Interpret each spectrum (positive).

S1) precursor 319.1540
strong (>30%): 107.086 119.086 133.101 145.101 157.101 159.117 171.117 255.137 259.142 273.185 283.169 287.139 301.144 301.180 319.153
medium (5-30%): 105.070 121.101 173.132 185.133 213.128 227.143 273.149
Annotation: Ion formula C18H23O5+; adduct and structure open. Observed at 482 s.
Peak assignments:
- 105.070 C8H9+
- 107.086 C8H11+
- 119.086 C9H11+
- 121.101 C9H13+
- 159.117 C12H15+
- 171.117 C13H15+
- 173.132 C13H17+
- 185.133 C14H17+
- 213.128 C15H17O+
- 227.143 C16H19O+ (loss of C2H4O4)
- 273.149 C17H21O3+ (loss of CH2O2)
- 301.144 C18H21O4+ (loss of H2O)
- 319.153 C18H23O5+ precursor

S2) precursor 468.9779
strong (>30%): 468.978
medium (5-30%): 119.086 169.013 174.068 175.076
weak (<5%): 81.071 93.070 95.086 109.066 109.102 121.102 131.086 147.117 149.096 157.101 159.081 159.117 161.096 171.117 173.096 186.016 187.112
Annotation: By mass alone: 149.096 C10H13O+, 147.117 C11H15+, 131.086 C10H11+, 121.102 C9H13+, 119.086 C9H11+, 109.102 C8H13+, 109.066 C7H9O+, 95.086 C7H11+, 93.070 C7H9+. Observed at 490 s.

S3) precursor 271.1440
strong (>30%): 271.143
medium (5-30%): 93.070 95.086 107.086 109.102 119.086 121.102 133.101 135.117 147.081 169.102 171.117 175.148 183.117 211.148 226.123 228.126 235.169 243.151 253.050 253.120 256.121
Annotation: Likely formula C16H18N2O2 ([M+H]+, ion C16H19N2O2+). This scan alone may not settle the call. Observed at 490 s.
Peak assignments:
- 93.070 C7H9+
- 95.086 C7H11+
- 107.086 C8H11+
- 109.102 C8H13+
- 119.086 C9H11+
- 121.102 C9H13+
- 135.117 C10H15+
- 147.081 C10H11O+
- 169.102 C13H13+
- 171.117 C13H15+
- 175.148 C13H19+ (loss of C3N2O2)
- 183.117 C14H15+ (loss of C2H4N2O2)
- 226.123 C15H16NO+ (loss of CH3NO)
- 228.126 C14H16N2O+•
- 243.151 C15H19N2O+ (loss of CO)
- 256.121 C15H16N2O2+•
- 271.143 C16H19N2O2+ precursor

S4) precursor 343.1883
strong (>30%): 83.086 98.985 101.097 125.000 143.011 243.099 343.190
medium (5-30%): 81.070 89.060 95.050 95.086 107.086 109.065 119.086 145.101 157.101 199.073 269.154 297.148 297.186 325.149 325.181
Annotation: [M+H]+ of C14H31O7P; a weak lead is bis(2-butoxyethyl) 2-hydroxyethyl phosphate, CCCCOCCOP(=O)(OCCO)OCCOCCCC or something close to it. Observed at 491 s.
Peak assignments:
- 81.070 C6H9+
- 83.086 C6H11+
- 89.060 C4H9O2+
- 95.050 C6H7O+
- 95.086 C7H11+
- 98.985 H4O4P+
- 101.097 C6H13O+
- 107.086 C8H11+
- 109.065 C7H9O+
- 119.086 C9H11+
- 125.000 C2H6O4P+
- 143.011 C2H8O5P+
- 199.073 C6H16O5P+
- 243.099 C8H20O6P+
- 343.190 C14H32O7P+ precursor
Possible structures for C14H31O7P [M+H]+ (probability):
- bis(2-butoxyethyl) 2-hydroxyethyl phosphate, CCCCOCCOP(=O)(OCCO)OCCOCCCC: 23%
- none of these: 77%

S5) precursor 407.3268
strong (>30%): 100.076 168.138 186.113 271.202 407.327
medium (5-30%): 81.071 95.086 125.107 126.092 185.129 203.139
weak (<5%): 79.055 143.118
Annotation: Likely formula C24H42N2O3 ([M+H]+, ion C24H43N2O3+). Observed at 493 s.
Peak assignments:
- 81.071 C6H9+
- 95.086 C7H11+
- 100.076 C5H10NO+
- 125.107 C7H13N2+
- 126.092 C7H12NO+
- 168.138 C10H18NO+
- 185.129 C9H17N2O2+
- 186.113 C9H16NO3+
- 203.139 C9H19N2O3+
- 271.202 C14H27N2O3+
- 407.327 C24H43N2O3+ precursor

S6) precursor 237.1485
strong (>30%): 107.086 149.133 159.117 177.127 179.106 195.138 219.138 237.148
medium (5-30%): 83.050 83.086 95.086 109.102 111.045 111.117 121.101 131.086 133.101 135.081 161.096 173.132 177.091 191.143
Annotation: Likely formula C14H20O3 ([M+H]+, ion C14H21O3+). Observed at 495 s.
Peak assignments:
- 83.050 C5H7O+
- 83.086 C6H11+
- 95.086 C7H11+
- 107.086 C8H11+
- 109.102 C8H13+
- 111.045 C6H7O2+
- 111.117 C8H15+
- 121.101 C9H13+
- 131.086 C10H11+
- 135.081 C9H11O+
- 149.133 C11H17+ (loss of C3H4O3)
- 159.117 C12H15+ (loss of C2H6O3)
- 161.096 C11H13O+ (loss of C3H8O2)
- 173.132 C13H17+ (loss of CH2O2 + H2O)
- 177.091 C11H13O2+ (loss of C3H8O)
- 177.127 C12H17O+ (loss of C2H4O2)
- 179.106 C11H15O2+ (loss of C3H6O)
- 191.143 C13H19O+ (loss of CH2O2)
- 195.138 C12H19O2+ (loss of C2H2O)
- 219.138 C14H19O2+ (loss of H2O)
- 237.148 C14H21O3+ precursor
Possible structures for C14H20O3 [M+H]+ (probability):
- CC(=O)C=C(C)C12OOC(C=C1C)CC2(C)C: 25%
- CC(=O)C=C(C)C12OC1(C)C1OC1CC2(C)C: 6%
- none of these: 69%

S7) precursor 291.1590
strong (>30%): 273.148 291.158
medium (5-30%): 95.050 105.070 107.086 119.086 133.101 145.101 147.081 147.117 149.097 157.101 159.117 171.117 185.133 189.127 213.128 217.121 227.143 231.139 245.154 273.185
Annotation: Mass differences fit H2O to 273.148, CH2O2 to 245.154, C2H4O2 to 231.139, CH2O2 + H2O to 227.143. By mass alone: 171.117 C13H15+, 159.117 C12H15+, 149.097 C10H13O+, 147.117 C11H15+, 147.081 C10H11O+, 119.086 C9H11+, 107.086 C8H11+, 105.070 C8H9+, 95.050 C6H7O+. Observed at 498 s.

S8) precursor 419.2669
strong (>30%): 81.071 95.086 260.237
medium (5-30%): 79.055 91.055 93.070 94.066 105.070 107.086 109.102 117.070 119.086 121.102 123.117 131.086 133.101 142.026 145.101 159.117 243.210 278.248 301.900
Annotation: Likely formula C20H39N2O5P ([M+H]+, ion C20H40N2O5P+). Observed at 503 s.
Peak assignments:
- 79.055 C6H7+
- 81.071 C6H9+
- 91.055 C7H7+
- 93.070 C7H9+
- 94.066 C6H8N+
- 95.086 C7H11+
- 105.070 C8H9+
- 107.086 C8H11+
- 109.102 C8H13+
- 117.070 C9H9+
- 119.086 C9H11+
- 121.102 C9H13+
- 123.117 C9H15+
- 131.086 C10H11+
- 142.026 C2H9NO4P+
- 159.117 C12H15+
- 260.237 C18H30N+
- 278.248 C18H32NO+
Possible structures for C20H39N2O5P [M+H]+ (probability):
- CCCCCCCC=CC=CCCC=CC(O)C(N)COP(=O)(O)OCCN (in silico): 18%
- none of these: 82%

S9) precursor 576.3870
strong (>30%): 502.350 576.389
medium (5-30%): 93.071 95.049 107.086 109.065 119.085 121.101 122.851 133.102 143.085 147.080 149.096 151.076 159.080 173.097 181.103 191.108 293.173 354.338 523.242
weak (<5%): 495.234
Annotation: Tentative composition C31H55NNaO7+. Observed at 503 s.
Peak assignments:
- 93.071 C7H9+
- 95.049 C6H7O+
- 107.086 C8H11+
- 109.065 C7H9O+
- 119.085 C9H11+
- 121.101 C9H13+
- 143.085 C11H11+
- 147.080 C10H11O+
- 149.096 C10H13O+
- 151.076 C9H11O2+
- 159.080 C11H11O+
- 181.103 C14H13+
- 191.108 C12H15O2+
- 293.173 C15H26NaO4+
- 354.338 C22H44NO2+
- 576.389 C31H55NNaO7+ precursor
Possible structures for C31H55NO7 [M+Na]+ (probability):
- CCC(=O)OC(CC(OC)C(C)CCC(OC(=O)C(C)C)C(C)C(OC)C(C)C=CN1CCCC1=O)C(C)C: 20%
- CCC(=O)OC(CC(OC)C(C)CCC(OC(=O)C1CCCC1)C(C)C(OC)C(C)C=CN(C)C=O)C(C)C: 18%
- CCC(=O)OC(CC(OC)C(C)CCC(OC(=O)C(C)C)C(C)C(OC)C(C)C=CN(C=O)C1CC1)C(C)C: 4%
- none of these: 58%

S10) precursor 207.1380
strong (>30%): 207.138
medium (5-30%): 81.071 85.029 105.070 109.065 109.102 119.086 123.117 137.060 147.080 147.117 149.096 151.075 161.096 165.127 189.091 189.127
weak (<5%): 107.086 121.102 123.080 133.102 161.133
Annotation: Ion formula C13H19O2+; adduct and structure open. Observed at 504 s.
Peak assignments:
- 81.071 C6H9+
- 85.029 C4H5O2+
- 105.070 C8H9+
- 107.086 C8H11+
- 109.065 C7H9O+ (loss of C6H10O)
- 109.102 C8H13+ (loss of C5H6O2)
- 119.086 C9H11+ (loss of C4H8O2)
- 121.102 C9H13+ (loss of C4H6O2)
- 123.080 C8H11O+ (loss of C5H8O)
- 123.117 C9H15+ (loss of C4H4O2)
- 137.060 C8H9O2+ (loss of C5H10)
- 147.080 C10H11O+ (loss of C3H8O)
- 147.117 C11H15+ (loss of C2H4O2)
- 149.096 C10H13O+ (loss of C3H6O)
- 151.075 C9H11O2+ (loss of C4H8)
- 161.096 C11H13O+ (loss of C2H6O)
- 161.133 C12H17+ (loss of CH2O2)
- 165.127 C11H17O+ (loss of C2H2O)
- 189.127 C13H17O+ (loss of H2O)
- 207.138 C13H19O2+ precursor

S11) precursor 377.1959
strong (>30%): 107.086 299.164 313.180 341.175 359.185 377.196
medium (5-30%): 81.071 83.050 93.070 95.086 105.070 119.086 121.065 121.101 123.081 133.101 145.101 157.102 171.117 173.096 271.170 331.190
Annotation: Likely formula C21H28O6 ([M+H]+, ion C21H29O6+). Observed at 505 s.
Peak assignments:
- 81.071 C6H9+
- 83.050 C5H7O+
- 93.070 C7H9+
- 95.086 C7H11+
- 105.070 C8H9+
- 107.086 C8H11+
- 119.086 C9H11+
- 121.065 C8H9O+
- 121.101 C9H13+
- 123.081 C8H11O+
- 171.117 C13H15+
- 271.170 C18H23O2+
- 299.164 C19H23O3+ (loss of C2H6O3)
- 313.180 C20H25O3+ (loss of CH2O2 + H2O)
- 331.190 C20H27O4+ (loss of CH2O2)
- 341.175 C21H25O4+ (loss of 2 H2O)
- 377.196 C21H29O6+ precursor

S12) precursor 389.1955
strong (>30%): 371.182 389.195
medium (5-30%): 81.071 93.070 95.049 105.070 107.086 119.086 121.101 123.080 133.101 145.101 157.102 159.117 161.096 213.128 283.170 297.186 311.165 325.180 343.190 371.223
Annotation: Likely formula C22H28O6 ([M+H]+, ion C22H29O6+). Observed at 506 s.
Peak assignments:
- 81.071 C6H9+
- 93.070 C7H9+
- 95.049 C6H7O+
- 105.070 C8H9+
- 107.086 C8H11+
- 119.086 C9H11+
- 121.101 C9H13+
- 123.080 C8H11O+
- 159.117 C12H15+
- 161.096 C11H13O+
- 213.128 C15H17O+
- 283.170 C19H23O2+
- 297.186 C20H25O2+ (loss of C2H4O4)
- 311.165 C20H23O3+ (loss of C2H6O3)
- 325.180 C21H25O3+ (loss of CH2O2 + H2O)
- 389.195 C22H29O6+ precursor

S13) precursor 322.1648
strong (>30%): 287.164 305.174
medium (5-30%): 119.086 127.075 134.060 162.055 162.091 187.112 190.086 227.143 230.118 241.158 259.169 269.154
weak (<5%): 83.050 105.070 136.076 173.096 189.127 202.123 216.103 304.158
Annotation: Tentative composition C17H24NO5+. Some main peaks are unassigned, so the spectrum may be mixed. Observed at 509 s.

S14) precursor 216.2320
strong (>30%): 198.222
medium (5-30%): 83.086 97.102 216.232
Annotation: A weak lead: SPB 13:0;O, C13H29NO, [M+H]+. Observed at 513 s.
Peak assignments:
- 83.086 C6H11+
- 97.102 C7H13+
- 198.222 C13H28N+ (loss of H2O)
- 216.232 C13H30NO+ precursor

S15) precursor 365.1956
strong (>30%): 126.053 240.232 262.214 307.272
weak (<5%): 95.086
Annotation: Ion formula C20H29O6+; adduct and structure open. This scan alone may not settle the call. Observed at 513 s.

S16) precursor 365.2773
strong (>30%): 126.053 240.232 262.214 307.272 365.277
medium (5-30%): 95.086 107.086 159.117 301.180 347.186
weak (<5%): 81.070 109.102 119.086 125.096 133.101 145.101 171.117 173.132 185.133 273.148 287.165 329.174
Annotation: Likely Lauramidopropyl betaine, CCCCCCCCCCCC(=O)NCCC[N+](C)(C)CC(=O)[O-] or a close isomer (C19H38N2O3, [M+Na]+). Observed at 514 s.
Peak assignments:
- 81.070 C6H9+
- 95.086 C7H11+
- 107.086 C8H11+
- 109.102 C8H13+
- 119.086 C9H11+
- 125.096 C8H13O+
- 126.053 C4H9NNaO2+
- 159.117 C12H15+
- 171.117 C13H15+
- 173.132 C13H17+
- 185.133 C14H17+
- 240.232 C15H30NO+
- 262.214 C15H29NNaO+
- 307.272 C17H36N2NaO+ (loss of C2H2O2)
- 365.277 C19H38N2NaO3+ precursor
Possible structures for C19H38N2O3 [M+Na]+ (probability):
- Lauramidopropyl betaine, CCCCCCCCCCCC(=O)NCCC[N+](C)(C)CC(=O)[O-]: 87%
- none of these: 13%

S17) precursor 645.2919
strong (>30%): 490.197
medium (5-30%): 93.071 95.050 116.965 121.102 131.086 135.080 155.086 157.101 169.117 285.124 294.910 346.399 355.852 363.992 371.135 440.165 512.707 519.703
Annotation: By mass alone: 155.086 C12H11+, 131.086 C10H11+, 121.102 C9H13+, 95.050 C6H7O+. Observed at 514 s.

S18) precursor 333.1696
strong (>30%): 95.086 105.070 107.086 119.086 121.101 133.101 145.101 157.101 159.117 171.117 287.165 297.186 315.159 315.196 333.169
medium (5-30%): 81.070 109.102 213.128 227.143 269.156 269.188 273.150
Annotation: Ion formula C19H25O5+; adduct and structure open. Observed at 515 s.
Peak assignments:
- 81.070 C6H9+
- 95.086 C7H11+
- 105.070 C8H9+
- 107.086 C8H11+
- 109.102 C8H13+
- 119.086 C9H11+
- 121.101 C9H13+
- 159.117 C12H15+
- 171.117 C13H15+
- 213.128 C15H17O+
- 227.143 C16H19O+
- 273.150 C17H21O3+ (loss of C2H4O2)
- 287.165 C18H23O3+ (loss of CH2O2)
- 315.159 C19H23O4+ (loss of H2O)
- 333.169 C19H25O5+ precursor

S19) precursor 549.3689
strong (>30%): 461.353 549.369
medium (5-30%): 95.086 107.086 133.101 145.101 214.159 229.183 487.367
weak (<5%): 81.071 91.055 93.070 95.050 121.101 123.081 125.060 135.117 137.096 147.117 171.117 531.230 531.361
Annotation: Ranked ion formulas (unconfirmed): C34H49N2O4+, score 0.79. Assuming C34H49N2O4+: main product ions: 461.353 C31H45N2O+, 214.159 C15H20N+, 171.117 C13H15+, 147.117 C11H15+, 137.096 C9H13O+, 135.117 C10H15+, 125.060 C7H9O2+, 123.081 C8H11O+, 121.101 C9H13+, 107.086 C8H11+, 95.086 C7H11+, 95.050 C6H7O+, 93.070 C7H9+, 91.055 C7H7+, 81.071 C6H9+. Observed at 517 s.

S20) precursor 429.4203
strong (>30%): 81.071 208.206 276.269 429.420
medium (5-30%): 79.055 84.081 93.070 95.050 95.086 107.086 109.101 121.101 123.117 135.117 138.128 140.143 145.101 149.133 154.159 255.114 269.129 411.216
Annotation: [M+H]+ of C29H52N2; a weak lead is CC(C)=CCNCCCCN(CC=C(C)C)CC1C(C)=CCC2C(C)(C)CCCC12C or something close to it. Observed at 520 s.
Peak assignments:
- 79.055 C6H7+
- 81.071 C6H9+
- 84.081 C5H10N+
- 93.070 C7H9+
- 95.086 C7H11+
- 107.086 C8H11+
- 109.101 C8H13+
- 121.101 C9H13+
- 123.117 C9H15+
- 135.117 C10H15+
- 138.128 C9H16N+
- 140.143 C9H18N+
- 149.133 C11H17+
- 154.159 C10H20N+
- 208.206 C14H26N+
- 276.269 C19H34N+
- 429.420 C29H53N2+ precursor
Possible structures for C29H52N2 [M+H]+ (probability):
- CC(C)=CCNCCCCN(CC=C(C)C)CC1C(C)=CCC2C(C)(C)CCCC12C: 19%
- CC(C)=CCCC(C)=CCCC(C)=CCNCCCCNCC=C(C)CCC=C(C)C (in silico): 10%
- none of these: 71%

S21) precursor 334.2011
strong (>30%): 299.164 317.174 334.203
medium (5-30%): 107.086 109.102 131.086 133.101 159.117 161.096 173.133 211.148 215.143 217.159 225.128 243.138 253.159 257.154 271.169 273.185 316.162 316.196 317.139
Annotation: Likely formula C19H24O4 ([M+NH4]+, ion C19H28NO4+). Observed at 520 s.

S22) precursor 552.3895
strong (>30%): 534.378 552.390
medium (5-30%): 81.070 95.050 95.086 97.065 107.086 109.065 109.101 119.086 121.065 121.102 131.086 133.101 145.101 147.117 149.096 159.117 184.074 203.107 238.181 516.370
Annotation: Likely formula C31H53NO7 ([M+H]+, ion C31H54NO7+). Observed at 520 s.
Peak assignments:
- 81.070 C6H9+
- 95.050 C6H7O+
- 95.086 C7H11+
- 97.065 C6H9O+
- 107.086 C8H11+
- 109.065 C7H9O+
- 109.101 C8H13+
- 119.086 C9H11+
- 121.065 C8H9O+
- 121.102 C9H13+
- 131.086 C10H11+
- 147.117 C11H15+
- 149.096 C10H13O+
- 159.117 C12H15+
- 184.074 C9H12O4+•
- 203.107 C13H15O2+
- 238.181 C14H24NO2+
- 516.370 C31H50NO5+ (loss of 2 H2O)
- 552.390 C31H54NO7+ precursor

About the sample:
Source given for the study: environmental samples
Mass spectrometer: Q Exactive
Preparation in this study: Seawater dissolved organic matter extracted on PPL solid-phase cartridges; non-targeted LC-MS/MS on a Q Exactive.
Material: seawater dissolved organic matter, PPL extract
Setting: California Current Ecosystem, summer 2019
Extract: PPL solid-phase extraction
Title: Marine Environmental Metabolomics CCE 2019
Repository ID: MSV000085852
